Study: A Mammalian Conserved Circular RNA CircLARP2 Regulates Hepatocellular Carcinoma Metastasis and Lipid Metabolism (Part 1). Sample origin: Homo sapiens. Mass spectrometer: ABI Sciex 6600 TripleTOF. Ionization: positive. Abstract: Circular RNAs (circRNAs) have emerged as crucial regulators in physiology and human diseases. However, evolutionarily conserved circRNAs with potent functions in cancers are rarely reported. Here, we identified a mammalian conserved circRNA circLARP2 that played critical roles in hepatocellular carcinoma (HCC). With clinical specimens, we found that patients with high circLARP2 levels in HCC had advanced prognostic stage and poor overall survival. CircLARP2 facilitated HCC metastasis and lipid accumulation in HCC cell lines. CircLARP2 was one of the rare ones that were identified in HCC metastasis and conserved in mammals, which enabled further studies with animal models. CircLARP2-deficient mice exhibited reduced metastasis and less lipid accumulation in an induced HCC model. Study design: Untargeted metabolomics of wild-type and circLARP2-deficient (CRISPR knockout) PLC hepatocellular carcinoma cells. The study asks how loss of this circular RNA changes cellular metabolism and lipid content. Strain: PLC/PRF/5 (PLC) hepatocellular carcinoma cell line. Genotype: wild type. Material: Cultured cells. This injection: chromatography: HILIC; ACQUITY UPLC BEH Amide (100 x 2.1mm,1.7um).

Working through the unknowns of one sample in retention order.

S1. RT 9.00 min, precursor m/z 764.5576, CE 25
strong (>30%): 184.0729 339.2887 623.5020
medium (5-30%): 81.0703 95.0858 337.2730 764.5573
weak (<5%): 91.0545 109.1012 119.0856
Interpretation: Ion C44H79NO7P+, likely [M+H]+ of C44H78NO7P; structure open. Class: Glycerophospholipids. A better scan would help confirm this. Confidence 0.89. The spectrum may be mixed.
Peak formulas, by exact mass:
  81.0703 = C6H9+
  91.0545 = C7H7+
  95.0858 = C7H11+
  109.1012 = C8H13+
  119.0856 = C9H11+
  184.0729 = C5H15NO4P+
  337.2730 = C21H37O3+
  339.2887 = C21H39O3+
  764.5573 = C44H79NO7P+ (precursor)

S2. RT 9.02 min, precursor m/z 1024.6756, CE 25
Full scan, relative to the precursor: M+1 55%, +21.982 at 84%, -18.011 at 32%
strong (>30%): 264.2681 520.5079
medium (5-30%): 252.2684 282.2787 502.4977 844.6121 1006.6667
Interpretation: Ion C52H98NO18+, likely [M+H]+ of C52H97NO18; structure open. Class: Sphingolipids. Confidence 1.00.
Peak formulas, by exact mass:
  252.2684 = C17H34N+
  264.2681 = C18H34N+
  282.2787 = C18H36NO+
  502.4977 = C34H64NO+
  1006.6667 = C52H96NO17+ (loss of H2O)
Possible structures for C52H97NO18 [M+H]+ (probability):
  CCCCCCCCCCCCCC=CC(O)C(COC1OC(CO)C(OC2OC(CO)C(OC3OC(CO)C(O)C(O)C3O)C(O)C2O)C(O)C1O)NC(=O)CCCCCCCCCCCCCCC 29%
  iGb3Cer d18:1/16:0, CCCCCCCCCCCCCC=CC(O)C(COC1OC(CO)C(OC2OC(CO)C(O)C(OC3OC(CO)C(O)C(O)C3O)C2O)C(O)C1O)NC(=O)CCCCCCCCCCCCCCC 9%
  CCCCCCCCCCCCCC=CC(O)C(COC1OC(COC2OC(COC3OC(CO)C(O)C(O)C3O)C(O)C(O)C2O)C(O)C(O)C1O)NC(=O)CCCCCCCCCCCCCCC 5%
  not listed 57%

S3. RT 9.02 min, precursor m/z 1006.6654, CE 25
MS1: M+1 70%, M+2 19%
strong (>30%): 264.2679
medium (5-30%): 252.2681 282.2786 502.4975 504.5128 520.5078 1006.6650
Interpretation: [M+H-H2O]+ of C52H97NO18; a weak lead is iGb3Cer d18:1/16:0, CCCCCCCCCCCCCC=CC(O)C(COC1OC(CO)C(OC2OC(CO)C(O)C(OC3OC(CO)C(O)C(O)C3O)C2O)C(O)C1O)NC(=O)CCCCCCCCCCCCCCC or something close to it. Class: Sphingolipids. Confidence 0.53.
Peak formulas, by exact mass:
  252.2681 = C17H34N+
  264.2679 = C18H34N+
  282.2786 = C18H36NO+
  502.4975 = C34H64NO+
  504.5128 = C34H66NO+
  1006.6650 = C52H96NO17+ (precursor)
Possible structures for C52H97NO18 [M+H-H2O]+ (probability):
  CCCCCCCCCCCCCC=CC(O)C(COC1OC(CO)C(OC2OC(CO)C(OC3OC(CO)C(O)C(O)C3O)C(O)C2O)C(O)C1O)NC(=O)CCCCCCCCCCCCCCC 24%
  iGb3Cer d18:1/16:0, CCCCCCCCCCCCCC=CC(O)C(COC1OC(CO)C(OC2OC(CO)C(O)C(OC3OC(CO)C(O)C(O)C3O)C2O)C(O)C1O)NC(=O)CCCCCCCCCCCCCCC 6%
  CCCCCCCCCCCCCC=CC(O)C(COC1OC(COC2OC(COC3OC(CO)C(O)C(O)C3O)C(O)C(O)C2O)C(O)C(O)C1O)NC(=O)CCCCCCCCCCCCCCC 4%
  not listed 66%

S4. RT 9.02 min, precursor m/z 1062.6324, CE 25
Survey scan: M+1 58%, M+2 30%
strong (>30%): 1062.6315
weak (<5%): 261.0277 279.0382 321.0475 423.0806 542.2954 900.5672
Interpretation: The ion is C52H97KNO18+. Class: Sphingolipids. This ion alone may not settle the call. Confidence 0.97.
Peak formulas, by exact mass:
  261.0277 = C12H7NO6+•
  279.0382 = C12H9NO7+•
  321.0475 = C14H11NO8+•
  900.5672 = C42H87KNO16+
  1062.6315 = C52H97KNO18+ (precursor)

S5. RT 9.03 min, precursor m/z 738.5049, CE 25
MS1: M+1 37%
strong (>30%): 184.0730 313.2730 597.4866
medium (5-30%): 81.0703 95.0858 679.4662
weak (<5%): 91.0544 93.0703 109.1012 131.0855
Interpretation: The ion is C41H73NO8P+.

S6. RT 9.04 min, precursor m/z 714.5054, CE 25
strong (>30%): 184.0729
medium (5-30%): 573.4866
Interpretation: Best ion formula, uncertain: C39H73NO8P+. Class: Glycerophospholipids. Confidence 0.88. The spectrum may be mixed.
Peak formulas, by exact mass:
  184.0729 = C5H15NO4P+
  573.4866 = C37H65O4+

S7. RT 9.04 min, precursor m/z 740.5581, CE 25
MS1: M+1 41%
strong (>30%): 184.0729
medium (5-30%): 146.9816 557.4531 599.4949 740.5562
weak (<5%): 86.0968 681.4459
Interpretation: Likely the lipid PC O-34:4 (C42H78NO7P, [M+H]+). Confidence 0.86.
Peak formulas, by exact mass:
  86.0968 = C5H12N+
  184.0729 = C5H15NO4P+
  740.5562 = C42H79NO7P+ (precursor)

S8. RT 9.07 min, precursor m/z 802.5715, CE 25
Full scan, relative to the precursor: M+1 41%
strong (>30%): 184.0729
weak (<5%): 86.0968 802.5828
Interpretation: Best ion formula, uncertain: C47H81NO7P+. Class: Glycerophospholipids. Confidence 0.83.
Peak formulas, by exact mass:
  86.0968 = C5H12N+
  184.0729 = C5H15NO4P+
  802.5828 = C47H81NO7P+ (precursor)

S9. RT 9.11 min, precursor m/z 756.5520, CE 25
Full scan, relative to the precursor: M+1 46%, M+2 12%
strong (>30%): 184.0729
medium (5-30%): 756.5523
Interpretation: Ion C42H79NO8P+, likely [M+H]+ of C42H78NO8P; structure open. Class: Glycerophospholipids. Confidence 0.93.
Peak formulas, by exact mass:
  184.0729 = C5H15NO4P+
  756.5523 = C42H79NO8P+ (precursor)

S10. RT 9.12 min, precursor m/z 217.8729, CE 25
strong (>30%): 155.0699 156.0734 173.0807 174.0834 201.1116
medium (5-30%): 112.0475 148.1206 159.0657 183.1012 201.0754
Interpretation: Not annotated.

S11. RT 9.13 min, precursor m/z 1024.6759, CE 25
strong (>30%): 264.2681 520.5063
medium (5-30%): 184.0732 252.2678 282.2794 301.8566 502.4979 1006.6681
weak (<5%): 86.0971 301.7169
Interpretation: Ion C52H98NO18+, likely [M+H]+ of C52H97NO18; structure open. Class: Sphingolipids. Confidence 0.98.
Peak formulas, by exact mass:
  86.0971 = C5H12N+
  264.2681 = C18H34N+
  282.2794 = C18H36NO+
  502.4979 = C34H64NO+
  1006.6681 = C52H96NO17+ (loss of H2O)
Possible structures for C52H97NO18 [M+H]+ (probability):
  CCCCCCCCCCCCCC=CC(O)C(COC1OC(CO)C(OC2OC(CO)C(OC3OC(CO)C(O)C(O)C3O)C(O)C2O)C(O)C1O)NC(=O)CCCCCCCCCCCCCCC 29%
  iGb3Cer d18:1/16:0, CCCCCCCCCCCCCC=CC(O)C(COC1OC(CO)C(OC2OC(CO)C(O)C(OC3OC(CO)C(O)C(O)C3O)C2O)C(O)C1O)NC(=O)CCCCCCCCCCCCCCC 9%
  CCCCCCCCCCCCCC=CC(O)C(COC1OC(COC2OC(COC3OC(CO)C(O)C(O)C3O)C(O)C(O)C2O)C(O)C(O)C1O)NC(=O)CCCCCCCCCCCCCCC 5%
  not listed 57%

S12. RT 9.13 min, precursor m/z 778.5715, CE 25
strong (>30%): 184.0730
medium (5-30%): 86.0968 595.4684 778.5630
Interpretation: Best ion formula, uncertain: C45H81NO7P+.
Peak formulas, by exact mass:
  86.0968 = C5H12N+
  184.0730 = C5H15NO4P+
  595.4684 = C32H68O7P+

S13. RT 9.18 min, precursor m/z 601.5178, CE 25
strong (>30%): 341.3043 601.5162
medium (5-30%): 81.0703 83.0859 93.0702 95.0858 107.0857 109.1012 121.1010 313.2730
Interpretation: Best ion formula, uncertain: C39H69O4+.
Peak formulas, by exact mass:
  81.0703 = C6H9+
  83.0859 = C6H11+
  93.0702 = C7H9+
  95.0858 = C7H11+
  107.0857 = C8H11+
  109.1012 = C8H13+
  121.1010 = C9H13+
  313.2730 = C19H37O3+
  341.3043 = C21H41O3+
  601.5162 = C39H69O4+ (precursor)

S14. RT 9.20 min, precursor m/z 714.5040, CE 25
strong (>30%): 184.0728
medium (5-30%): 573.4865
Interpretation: Best ion formula, uncertain: C39H73NO8P+. Class: Glycerophospholipids. Confidence 0.88. The spectrum may be mixed.
Peak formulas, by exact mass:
  184.0728 = C5H15NO4P+
  573.4865 = C37H65O4+

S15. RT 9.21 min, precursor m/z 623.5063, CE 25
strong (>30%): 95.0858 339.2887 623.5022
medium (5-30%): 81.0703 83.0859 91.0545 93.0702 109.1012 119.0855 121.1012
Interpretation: Low-mass fragments fit 121.1012 C9H13+, 119.0855 C9H11+, 109.1012 C8H13+, 95.0858 C7H11+, 93.0702 C7H9+, 91.0545 C7H7+, 83.0859 C6H11+, 81.0703 C6H9+.

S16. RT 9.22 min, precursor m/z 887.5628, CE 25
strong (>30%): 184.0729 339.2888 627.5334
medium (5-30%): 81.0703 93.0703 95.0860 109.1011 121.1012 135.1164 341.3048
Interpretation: Low-mass fragments fit 121.1012 C9H13+, 109.1011 C8H13+, 95.0860 C7H11+, 93.0703 C7H9+, 81.0703 C6H9+.

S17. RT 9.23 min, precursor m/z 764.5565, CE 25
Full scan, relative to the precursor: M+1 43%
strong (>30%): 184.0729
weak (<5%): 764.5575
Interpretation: Ion C44H79NO7P+, likely [M+H]+ of C44H78NO7P; structure open. Class: Glycerophospholipids. Confidence 0.88.
Peak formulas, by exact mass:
  184.0729 = C5H15NO4P+
  764.5575 = C44H79NO7P+ (precursor)

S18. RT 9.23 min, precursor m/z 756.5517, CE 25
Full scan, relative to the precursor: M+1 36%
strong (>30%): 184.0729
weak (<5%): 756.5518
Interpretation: Ion C42H79NO8P+, likely [M+H]+ of C42H78NO8P; structure open. Class: Glycerophospholipids. Confidence 0.93.
Peak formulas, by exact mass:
  184.0729 = C5H15NO4P+
  756.5518 = C42H79NO8P+ (precursor)

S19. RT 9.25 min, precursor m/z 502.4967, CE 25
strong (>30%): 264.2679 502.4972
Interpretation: Likely the lipid Cer 34:1;O2 (C34H67NO3, [M+H-2H2O]+). Confidence 0.83.
Peak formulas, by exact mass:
  264.2679 = C18H34N+
  502.4972 = C34H64NO+ (precursor)

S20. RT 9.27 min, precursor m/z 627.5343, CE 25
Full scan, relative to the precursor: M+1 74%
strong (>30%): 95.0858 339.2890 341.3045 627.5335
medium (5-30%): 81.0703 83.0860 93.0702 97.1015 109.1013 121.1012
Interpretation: Ion C41H71O4+, likely [M+H-H2O]+ of C41H72O5; structure open. Confidence 0.77.
Peak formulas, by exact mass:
  81.0703 = C6H9+
  83.0860 = C6H11+
  93.0702 = C7H9+
  95.0858 = C7H11+
  97.1015 = C7H13+
  109.1013 = C8H13+
  121.1012 = C9H13+
  339.2890 = C21H39O3+
  341.3045 = C21H41O3+
  627.5335 = C41H71O4+ (precursor)

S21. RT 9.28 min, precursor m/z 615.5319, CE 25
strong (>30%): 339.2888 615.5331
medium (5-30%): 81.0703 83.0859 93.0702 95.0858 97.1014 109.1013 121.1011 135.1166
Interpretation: Ion C40H71O4+, likely [M+H-H2O]+ of C40H72O5; structure open. Confidence 0.86.
Peak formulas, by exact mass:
  81.0703 = C6H9+
  83.0859 = C6H11+
  93.0702 = C7H9+
  95.0858 = C7H11+
  97.1014 = C7H13+
  109.1013 = C8H13+
  121.1011 = C9H13+
  135.1166 = C10H15+
  339.2888 = C21H39O3+
  615.5331 = C40H71O4+ (precursor)

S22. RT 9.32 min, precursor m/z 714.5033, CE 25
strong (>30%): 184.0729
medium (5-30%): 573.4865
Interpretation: Best ion formula, uncertain: C39H73NO8P+. Class: Glycerophospholipids. Confidence 0.88. The spectrum may be mixed.
Peak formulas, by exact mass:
  184.0729 = C5H15NO4P+
  573.4865 = C37H65O4+

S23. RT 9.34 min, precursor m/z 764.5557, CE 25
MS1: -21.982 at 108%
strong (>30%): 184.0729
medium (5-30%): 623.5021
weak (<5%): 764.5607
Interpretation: Ion C44H79NO7P+, likely [M+H]+ of C44H78NO7P; structure open. Class: Glycerophospholipids. A better scan would help confirm this. Confidence 0.89.
Peak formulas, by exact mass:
  184.0729 = C5H15NO4P+
  764.5607 = C44H79NO7P+ (precursor)

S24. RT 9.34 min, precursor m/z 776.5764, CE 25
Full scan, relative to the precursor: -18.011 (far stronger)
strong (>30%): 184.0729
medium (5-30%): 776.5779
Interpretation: Ion C42H83NO9P+, likely [M+H]+ of C42H82NO9P; structure open. Class: Glycerophospholipids. Confidence 0.85.
Peak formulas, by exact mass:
  184.0729 = C5H15NO4P+
  776.5779 = C42H83NO9P+ (precursor)

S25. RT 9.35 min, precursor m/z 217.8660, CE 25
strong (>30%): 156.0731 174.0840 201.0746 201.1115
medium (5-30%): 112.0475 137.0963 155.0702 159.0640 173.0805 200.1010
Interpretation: No confident match or formula. The spectrum may be mixed.

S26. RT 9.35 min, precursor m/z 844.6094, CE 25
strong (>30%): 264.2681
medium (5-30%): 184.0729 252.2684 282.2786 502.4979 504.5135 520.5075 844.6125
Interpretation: Tentatively the lipid Hex2Cer 34:1;O2 (C46H87NO13, [M+H-H2O]+). A better scan would help confirm this. Confidence 0.62.
Peak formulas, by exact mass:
  184.0729 = C9H12O4+•
  252.2684 = C17H34N+
  264.2681 = C18H34N+
  282.2786 = C18H36NO+
  502.4979 = C34H64NO+
  504.5135 = C34H66NO+
  844.6125 = C46H86NO12+ (precursor)

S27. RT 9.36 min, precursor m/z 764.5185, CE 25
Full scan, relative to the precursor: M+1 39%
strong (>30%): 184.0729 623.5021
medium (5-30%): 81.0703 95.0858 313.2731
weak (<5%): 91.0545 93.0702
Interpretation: The ion is C43H75NO8P+.

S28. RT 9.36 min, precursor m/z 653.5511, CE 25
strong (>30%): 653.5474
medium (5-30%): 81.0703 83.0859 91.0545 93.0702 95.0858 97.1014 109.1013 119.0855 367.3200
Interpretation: Best ion formula, uncertain: C43H73O4+. Class: Glycerolipids. Confidence 0.88.
Peak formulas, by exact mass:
  81.0703 = C6H9+
  83.0859 = C6H11+
  91.0545 = C7H7+
  93.0702 = C7H9+
  95.0858 = C7H11+
  97.1014 = C7H13+
  109.1013 = C8H13+
  119.0855 = C9H11+
  367.3200 = C23H43O3+
  653.5474 = C43H73O4+ (precursor)

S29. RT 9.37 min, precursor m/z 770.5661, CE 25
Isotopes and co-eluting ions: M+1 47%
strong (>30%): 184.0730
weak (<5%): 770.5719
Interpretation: Best ion formula, uncertain: C43H81NO8P+. Confidence 0.81.
Peak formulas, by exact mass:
  184.0730 = C5H15NO4P+
  770.5719 = C43H81NO8P+ (precursor)

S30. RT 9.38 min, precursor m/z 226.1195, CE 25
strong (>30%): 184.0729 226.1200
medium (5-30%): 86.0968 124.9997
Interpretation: Losses from the precursor: C3H6 to 184.0729. Low-mass fragments fit 86.0968 C5H12N+. Formula candidates: C8H21NO4P+, score 0.19.

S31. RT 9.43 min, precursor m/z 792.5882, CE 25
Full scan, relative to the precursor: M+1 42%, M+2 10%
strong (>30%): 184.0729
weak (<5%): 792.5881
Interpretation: Likely the lipid PC O-38:6 (C46H82NO7P, [M+H]+). Confidence 0.87.
Peak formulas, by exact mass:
  184.0729 = C5H15NO4P+
  792.5881 = C46H83NO7P+ (precursor)

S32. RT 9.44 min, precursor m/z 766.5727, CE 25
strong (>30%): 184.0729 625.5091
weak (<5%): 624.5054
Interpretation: The ion is C44H81NO7P+. Class: Glycerophospholipids. A better scan would help confirm this. Confidence 0.98. The spectrum may be mixed.
Peak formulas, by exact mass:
  184.0729 = C5H15NO4P+
  625.5091 = C40H67NO4+•

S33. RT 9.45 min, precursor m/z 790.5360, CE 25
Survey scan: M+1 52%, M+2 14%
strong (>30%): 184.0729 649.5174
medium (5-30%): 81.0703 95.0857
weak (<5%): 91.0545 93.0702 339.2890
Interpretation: The ion is C45H77NO8P+.

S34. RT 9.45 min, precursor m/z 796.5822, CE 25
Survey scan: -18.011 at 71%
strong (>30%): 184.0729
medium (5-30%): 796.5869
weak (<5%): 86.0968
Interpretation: Best ion formula, uncertain: C45H83NO8P+. Class: Glycerophospholipids. Confidence 0.88.
Peak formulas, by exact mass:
  86.0968 = C5H12N+
  184.0729 = C5H15NO4P+
  796.5869 = C45H83NO8P+ (precursor)
